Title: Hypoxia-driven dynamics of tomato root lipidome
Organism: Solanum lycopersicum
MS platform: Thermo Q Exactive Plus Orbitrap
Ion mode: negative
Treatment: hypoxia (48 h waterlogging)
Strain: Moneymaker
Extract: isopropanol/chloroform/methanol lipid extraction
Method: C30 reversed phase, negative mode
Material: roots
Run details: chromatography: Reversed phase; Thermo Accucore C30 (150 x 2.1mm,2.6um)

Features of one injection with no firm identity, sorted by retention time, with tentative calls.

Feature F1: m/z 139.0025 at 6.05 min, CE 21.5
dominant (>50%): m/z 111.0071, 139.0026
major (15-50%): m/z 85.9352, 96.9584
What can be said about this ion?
Reads as inorganic or metal-containing ion. A better scan would help confirm this. Confidence 0.78.

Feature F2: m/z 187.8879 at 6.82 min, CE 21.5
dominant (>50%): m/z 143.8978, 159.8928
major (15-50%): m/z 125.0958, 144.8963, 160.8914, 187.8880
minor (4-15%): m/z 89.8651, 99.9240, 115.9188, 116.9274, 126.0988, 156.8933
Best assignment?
Reads as inorganic or metal-containing ion. Confidence 0.80.

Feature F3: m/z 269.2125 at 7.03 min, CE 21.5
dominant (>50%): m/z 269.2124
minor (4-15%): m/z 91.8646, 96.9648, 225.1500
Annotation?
Tentative composition C16H29O3-.

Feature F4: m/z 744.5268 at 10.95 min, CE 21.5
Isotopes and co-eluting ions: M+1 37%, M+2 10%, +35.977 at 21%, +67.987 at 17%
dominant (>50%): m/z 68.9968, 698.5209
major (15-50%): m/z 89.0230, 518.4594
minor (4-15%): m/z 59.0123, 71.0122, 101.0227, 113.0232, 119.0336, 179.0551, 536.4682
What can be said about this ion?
Composition C40H74NO11-; not identified further.

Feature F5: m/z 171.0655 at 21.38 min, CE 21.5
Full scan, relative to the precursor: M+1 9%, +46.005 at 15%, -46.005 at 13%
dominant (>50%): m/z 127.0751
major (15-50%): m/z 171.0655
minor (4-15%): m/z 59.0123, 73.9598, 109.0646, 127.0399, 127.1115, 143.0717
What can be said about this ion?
Losses from the precursor: CO2 to 127.0751.

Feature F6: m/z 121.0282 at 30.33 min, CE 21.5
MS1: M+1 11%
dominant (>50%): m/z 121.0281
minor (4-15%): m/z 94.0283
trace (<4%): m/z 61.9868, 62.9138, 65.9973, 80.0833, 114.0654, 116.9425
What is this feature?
Tentative composition C7H5O2-.

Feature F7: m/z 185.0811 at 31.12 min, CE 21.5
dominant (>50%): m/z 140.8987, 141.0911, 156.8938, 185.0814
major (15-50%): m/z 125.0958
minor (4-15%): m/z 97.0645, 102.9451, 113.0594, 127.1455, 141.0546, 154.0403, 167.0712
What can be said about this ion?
Losses from the precursor: CO2 to 141.0911. The spectrum may be mixed.

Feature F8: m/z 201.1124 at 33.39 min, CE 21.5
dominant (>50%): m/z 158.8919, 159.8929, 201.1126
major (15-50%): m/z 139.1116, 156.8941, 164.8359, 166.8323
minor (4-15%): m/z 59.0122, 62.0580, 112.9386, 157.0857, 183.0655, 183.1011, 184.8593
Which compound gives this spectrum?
Tentative composition C10H17O4-. The spectrum may be mixed.

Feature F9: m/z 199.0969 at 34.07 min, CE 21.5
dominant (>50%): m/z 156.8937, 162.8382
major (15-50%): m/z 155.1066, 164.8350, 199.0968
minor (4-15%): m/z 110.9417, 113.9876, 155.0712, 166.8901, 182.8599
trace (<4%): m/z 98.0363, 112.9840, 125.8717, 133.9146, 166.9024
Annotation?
No confident match or formula. The spectrum may be mixed.

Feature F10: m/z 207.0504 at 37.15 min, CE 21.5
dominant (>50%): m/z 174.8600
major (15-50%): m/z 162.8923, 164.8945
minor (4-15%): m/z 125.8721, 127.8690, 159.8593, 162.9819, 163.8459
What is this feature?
Reads as inorganic or metal-containing ion. Confidence 0.80. The spectrum may be mixed.

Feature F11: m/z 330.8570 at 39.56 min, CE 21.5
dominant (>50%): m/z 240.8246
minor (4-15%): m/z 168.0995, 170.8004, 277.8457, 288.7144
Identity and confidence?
Reads as inorganic or metal-containing ion. Confidence 0.65.
